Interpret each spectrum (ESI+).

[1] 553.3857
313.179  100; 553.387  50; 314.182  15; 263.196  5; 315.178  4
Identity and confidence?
Ion C30H58NaO5S+, likely [M+Na]+ of C30H58O5S; structure open. It comes off at 645 s.
Candidates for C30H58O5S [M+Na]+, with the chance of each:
- Didodecyl 3,3'-sulphinylbispropionate, CCCCCCCCCCCCOC(=O)CC[S+]([O-])CCC(=O)OCCCCCCCCCCCC, p=0.37
- something else, p=0.63
Peak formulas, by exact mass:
- 263.196 = C15H28NaO2+
- 313.179 = C15H30NaO3S+
- 553.387 = C30H58NaO5S+ precursor

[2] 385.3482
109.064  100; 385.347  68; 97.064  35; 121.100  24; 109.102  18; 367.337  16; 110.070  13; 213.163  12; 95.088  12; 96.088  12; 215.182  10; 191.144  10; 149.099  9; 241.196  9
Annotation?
Tentative formulas, best first: C24H49OS+ 0.09. Neutral losses: H2O to 367.337. Fragments with one fitting formula: 121.100 C9H13+, 109.102 C8H13+. It comes off at 662 s.

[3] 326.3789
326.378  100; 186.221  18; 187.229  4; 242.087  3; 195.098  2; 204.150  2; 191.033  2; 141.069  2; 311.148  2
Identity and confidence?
Tentatively Didecyl-dimethylammonium, CCCCCCCCCC[N+](C)(C)CCCCCCCCCC or a related isomer (C22H48N, [M]+). Likely class: Organonitrogen compounds. A better scan would help confirm this. It comes off at 692 s.
Candidates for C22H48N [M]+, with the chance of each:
- Didecyl-dimethylammonium, CCCCCCCCCC[N+](C)(C)CCCCCCCCCC, p=0.57
- something else, p=0.43
Peak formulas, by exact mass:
- 186.221 = C12H28N+
- 326.378 = C22H48N+ precursor

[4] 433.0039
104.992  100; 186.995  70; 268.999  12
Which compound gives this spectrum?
Reads as salt cluster ion (C10H15O10Na6+). It comes off at 763 s.

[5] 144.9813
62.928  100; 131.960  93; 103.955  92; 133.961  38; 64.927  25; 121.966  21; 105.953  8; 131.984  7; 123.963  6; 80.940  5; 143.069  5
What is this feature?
Likely inorganic or metal-containing ion. It comes off at 683 s.

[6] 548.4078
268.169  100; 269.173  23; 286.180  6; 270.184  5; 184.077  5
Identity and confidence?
Ion formula probably C36H54NO3+. It comes off at 623 s.
Peak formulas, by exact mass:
- 268.169 = C18H22NO+
- 270.184 = C18H24NO+
- 286.180 = C18H24NO2+

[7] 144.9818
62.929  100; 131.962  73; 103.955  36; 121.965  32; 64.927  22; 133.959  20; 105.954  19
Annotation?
Likely inorganic or metal-containing ion. It comes off at 663 s.

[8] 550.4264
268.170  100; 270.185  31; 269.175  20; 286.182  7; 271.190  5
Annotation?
Ion formula probably C36H56NO3+. It comes off at 660 s.
Peak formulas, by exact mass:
- 268.170 = C18H22NO+
- 270.185 = C18H24NO+

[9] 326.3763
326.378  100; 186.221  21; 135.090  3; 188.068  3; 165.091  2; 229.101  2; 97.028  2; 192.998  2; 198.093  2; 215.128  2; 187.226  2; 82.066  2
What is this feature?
Tentatively Didecyl-dimethylammonium, CCCCCCCCCC[N+](C)(C)CCCCCCCCCC or a related isomer (C22H48N, [M]+). Likely class: Organonitrogen compounds. It comes off at 666 s.
Candidates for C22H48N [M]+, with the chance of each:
- Didecyl-dimethylammonium, CCCCCCCCCC[N+](C)(C)CCCCCCCCCC, p=0.62
- something else, p=0.38
Peak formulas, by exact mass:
- 186.221 = C12H28N+
- 326.378 = C22H48N+ precursor

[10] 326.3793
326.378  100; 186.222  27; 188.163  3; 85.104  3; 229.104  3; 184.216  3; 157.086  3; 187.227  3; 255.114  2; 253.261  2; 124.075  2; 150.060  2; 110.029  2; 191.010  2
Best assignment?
Composition C22H48N+; not identified further. A better scan would help confirm this. It comes off at 690 s.

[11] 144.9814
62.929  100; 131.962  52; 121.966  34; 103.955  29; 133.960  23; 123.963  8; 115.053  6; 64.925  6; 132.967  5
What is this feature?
Likely inorganic or metal-containing ion. It comes off at 727 s.

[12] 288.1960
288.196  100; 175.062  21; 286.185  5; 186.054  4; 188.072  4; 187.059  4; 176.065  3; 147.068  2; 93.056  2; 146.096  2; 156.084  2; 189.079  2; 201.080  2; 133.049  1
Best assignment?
Composition C18H26NO2+; not identified further. Likely class: Quinolines and derivatives. A better scan would help confirm this. It comes off at 651 s.
Peak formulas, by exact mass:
- 146.096 = C10H12N+
- 175.062 = C10H9NO2+•
- 288.196 = C18H26NO2+ precursor

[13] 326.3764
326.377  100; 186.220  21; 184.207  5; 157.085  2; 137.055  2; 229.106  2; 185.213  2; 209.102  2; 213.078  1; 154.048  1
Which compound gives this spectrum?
Tentatively Didecyl-dimethylammonium, CCCCCCCCCC[N+](C)(C)CCCCCCCCCC or a related isomer (C22H48N, [M]+). Likely class: Organonitrogen compounds. It comes off at 696 s.
Candidates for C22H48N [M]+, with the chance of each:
- Didecyl-dimethylammonium, CCCCCCCCCC[N+](C)(C)CCCCCCCCCC, p=0.62
- decyl-dimethyl-(8-methylnonyl)azanium, CCCCCCCCCC[N+](C)(C)CCCCCCCC(C)C, p=0.05
- something else, p=0.33
Peak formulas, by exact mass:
- 186.220 = C12H28N+
- 326.377 = C22H48N+ precursor

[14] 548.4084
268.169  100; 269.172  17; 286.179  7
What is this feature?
Ion formula probably C36H54NO3+. It comes off at 624 s.
Peak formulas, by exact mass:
- 268.169 = C18H22NO+
- 286.179 = C18H24NO2+

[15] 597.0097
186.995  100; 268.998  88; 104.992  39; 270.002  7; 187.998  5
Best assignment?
Reads as salt cluster ion (C14H21O14Na8+). It comes off at 764 s.

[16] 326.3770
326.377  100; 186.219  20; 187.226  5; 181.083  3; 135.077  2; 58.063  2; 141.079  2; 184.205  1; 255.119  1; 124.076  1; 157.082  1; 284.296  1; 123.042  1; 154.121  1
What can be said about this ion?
Composition C22H48N+; not identified further. A better scan would help confirm this. It comes off at 684 s.

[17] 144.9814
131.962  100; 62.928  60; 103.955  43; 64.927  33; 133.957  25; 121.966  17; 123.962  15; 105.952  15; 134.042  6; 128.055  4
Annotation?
Likely inorganic or metal-containing ion. It comes off at 744 s.

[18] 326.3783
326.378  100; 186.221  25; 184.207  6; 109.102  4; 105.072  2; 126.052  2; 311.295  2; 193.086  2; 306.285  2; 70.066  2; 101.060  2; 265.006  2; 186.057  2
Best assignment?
[M]+ of C22H48N; probably Didecyl-dimethylammonium, CCCCCCCCCC[N+](C)(C)CCCCCCCCCC or a near isomer. Likely class: Organonitrogen compounds. It comes off at 660 s.
Candidates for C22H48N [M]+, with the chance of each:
- Didecyl-dimethylammonium, CCCCCCCCCC[N+](C)(C)CCCCCCCCCC, p=0.37
- something else, p=0.63
Peak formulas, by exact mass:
- 184.207 = C12H26N+
- 186.221 = C12H28N+
- 326.378 = C22H48N+ precursor

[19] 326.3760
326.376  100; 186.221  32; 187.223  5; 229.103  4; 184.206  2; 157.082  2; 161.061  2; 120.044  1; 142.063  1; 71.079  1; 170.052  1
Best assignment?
Composition C22H48N+; not identified further. A better scan would help confirm this. It comes off at 734 s.
Candidates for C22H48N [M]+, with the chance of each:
- Didecyl-dimethylammonium, CCCCCCCCCC[N+](C)(C)CCCCCCCCCC, p=0.30
- something else, p=0.70
Peak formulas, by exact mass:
- 184.206 = C12H26N+
- 186.221 = C12H28N+
- 326.376 = C22H48N+ precursor

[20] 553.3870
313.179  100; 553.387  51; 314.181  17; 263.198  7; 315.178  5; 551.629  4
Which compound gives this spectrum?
Ion C30H58NaO5S+, likely [M+Na]+ of C30H58O5S; structure open. It comes off at 644 s.
Candidates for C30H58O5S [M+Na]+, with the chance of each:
- Didodecyl 3,3'-sulphinylbispropionate, CCCCCCCCCCCCOC(=O)CC[S+]([O-])CCC(=O)OCCCCCCCCCCCC, p=0.37
- something else, p=0.63
Peak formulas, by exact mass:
- 263.198 = C15H28NaO2+
- 313.179 = C15H30NaO3S+
- 553.387 = C30H58NaO5S+ precursor

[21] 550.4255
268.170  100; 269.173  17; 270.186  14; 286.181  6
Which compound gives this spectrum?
Ion formula probably C36H56NO3+. It comes off at 662 s.
Peak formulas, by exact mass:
- 268.170 = C18H22NO+
- 270.186 = C18H24NO+
- 286.181 = C18H24NO2+

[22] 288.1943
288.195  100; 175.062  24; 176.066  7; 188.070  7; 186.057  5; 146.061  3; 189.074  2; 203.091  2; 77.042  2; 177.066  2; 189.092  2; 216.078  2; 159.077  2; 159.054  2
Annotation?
Composition C18H26NO2+; not identified further. Likely class: Quinolines and derivatives. A better scan would help confirm this. It comes off at 628 s.
Peak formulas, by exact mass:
- 175.062 = C10H9NO2+•
- 188.070 = C11H10NO2+
- 288.195 = C18H26NO2+ precursor

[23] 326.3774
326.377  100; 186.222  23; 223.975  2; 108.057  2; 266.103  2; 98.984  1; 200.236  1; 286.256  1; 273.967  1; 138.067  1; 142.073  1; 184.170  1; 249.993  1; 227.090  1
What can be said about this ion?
Tentatively Didecyl-dimethylammonium, CCCCCCCCCC[N+](C)(C)CCCCCCCCCC or a related isomer (C22H48N, [M]+). Likely class: Organonitrogen compounds. It comes off at 674 s.
Candidates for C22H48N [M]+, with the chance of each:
- Didecyl-dimethylammonium, CCCCCCCCCC[N+](C)(C)CCCCCCCCCC, p=0.64
- something else, p=0.36
Peak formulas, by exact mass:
- 186.222 = C12H28N+
- 200.236 = C13H30N+
- 326.377 = C22H48N+ precursor

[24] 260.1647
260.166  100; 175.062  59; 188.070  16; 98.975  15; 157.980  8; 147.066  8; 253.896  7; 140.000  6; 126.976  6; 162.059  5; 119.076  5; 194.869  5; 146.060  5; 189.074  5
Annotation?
Tentatively 2-heptyl-3-hydroxy-4(1H)-Quinolone, CCCCCCCc1nc2ccccc2c(O)c1O or a related isomer (C16H21NO2, [M+H]+). Likely class: Quinolines and derivatives. It comes off at 795 s.
Candidates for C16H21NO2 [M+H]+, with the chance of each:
- 2-heptyl-3-hydroxy-4(1H)-Quinolone, CCCCCCCc1nc2ccccc2c(O)c1O, p=0.45
- something else, p=0.55
Peak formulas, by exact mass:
- 146.060 = C9H8NO+
- 175.062 = C10H9NO2+•
- 188.070 = C11H10NO2+ (loss of C5H12)
- 260.166 = C16H22NO2+ precursor

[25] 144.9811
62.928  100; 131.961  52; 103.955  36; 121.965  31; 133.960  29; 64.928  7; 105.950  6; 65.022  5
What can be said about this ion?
Likely inorganic or metal-containing ion. It comes off at 724 s.

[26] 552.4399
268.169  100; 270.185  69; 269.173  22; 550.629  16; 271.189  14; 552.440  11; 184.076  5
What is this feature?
Ion formula probably C36H58NO3+. It comes off at 659 s.
Peak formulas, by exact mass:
- 184.076 = C12H10NO+
- 268.169 = C18H22NO+
- 270.185 = C18H24NO+
- 552.440 = C36H58NO3+ precursor

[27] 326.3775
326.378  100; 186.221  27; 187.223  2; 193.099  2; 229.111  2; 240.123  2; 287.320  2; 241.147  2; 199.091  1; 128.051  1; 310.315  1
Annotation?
Tentatively Didecyl-dimethylammonium, CCCCCCCCCC[N+](C)(C)CCCCCCCCCC or a related isomer (C22H48N, [M]+). Likely class: Organonitrogen compounds. It comes off at 713 s.
Candidates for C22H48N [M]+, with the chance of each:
- Didecyl-dimethylammonium, CCCCCCCCCC[N+](C)(C)CCCCCCCCCC, p=0.62
- something else, p=0.38
Peak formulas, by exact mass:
- 186.221 = C12H28N+
- 326.378 = C22H48N+ precursor

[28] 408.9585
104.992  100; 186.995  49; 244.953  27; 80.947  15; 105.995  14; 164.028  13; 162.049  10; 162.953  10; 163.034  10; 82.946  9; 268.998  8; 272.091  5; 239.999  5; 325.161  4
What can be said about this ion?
Reads as salt cluster ion (C8H12O8ClNa6+). It comes off at 771 s.

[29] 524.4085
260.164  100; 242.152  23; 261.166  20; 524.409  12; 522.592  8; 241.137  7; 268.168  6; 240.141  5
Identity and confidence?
Ion C34H54NO3+, likely [M+H]+ of C34H53NO3; structure open. A better scan would help confirm this. It comes off at 626 s.
Peak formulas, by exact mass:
- 242.152 = C16H20NO+
- 260.164 = C16H22NO2+
- 268.168 = C18H22NO+
- 524.409 = C34H54NO3+ precursor

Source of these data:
Source: Pseudomonas aeruginosa
Acquired on: impact
Medium: ASMDM artificial sputum medium
Strain: PAO1
Porcine gastric mucin % w/v: 1
Time: 72 h
Setting: static 24-well plate, 37 C
Title: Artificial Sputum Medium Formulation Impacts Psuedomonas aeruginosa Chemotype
